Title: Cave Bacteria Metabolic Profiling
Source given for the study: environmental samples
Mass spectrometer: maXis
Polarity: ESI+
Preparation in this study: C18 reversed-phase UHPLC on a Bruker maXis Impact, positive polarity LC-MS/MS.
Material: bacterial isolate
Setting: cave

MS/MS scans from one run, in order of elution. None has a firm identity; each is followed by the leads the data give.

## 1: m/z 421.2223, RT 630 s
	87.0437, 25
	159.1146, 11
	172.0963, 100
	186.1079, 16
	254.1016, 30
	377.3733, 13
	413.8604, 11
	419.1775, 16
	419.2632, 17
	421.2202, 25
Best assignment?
Small ions: 87.0437 C4H7O2+.

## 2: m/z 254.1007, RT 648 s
	45.0136, 9
	87.0452, 100 = C4H7O2+ loss of C6H10NNaO3
	101.0624, 29
	112.0751, 20
	123.0815, 9 = C8H11O+ loss of C2H6NNaO4
	172.0968, 78
	186.1179, 12
	194.0774, 8 = C8H13NNaO3+ loss of C2H4O2
	209.1528, 8
	225.1076, 8
Best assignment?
Likely formula C10H17NO5 ([M+Na]+, ion C10H17NNaO5+). Likely class: Carboxylic acids and derivatives. A better scan would help confirm this. (p = 0.75).
Possible structures for C10H17NO5 [M+Na]+ (probability): 0.37 2-[acetyl(2-acetyloxyethyl)amino]ethyl acetate, CC(=O)OCCN(CCOC(C)=O)C(C)=O; 0.63 something else

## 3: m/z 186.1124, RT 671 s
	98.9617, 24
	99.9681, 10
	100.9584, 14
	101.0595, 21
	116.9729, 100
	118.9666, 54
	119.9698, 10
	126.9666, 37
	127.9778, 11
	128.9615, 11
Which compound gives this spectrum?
Reads as inorganic or metal-containing ion. A better scan would help confirm this. (p = 0.78)
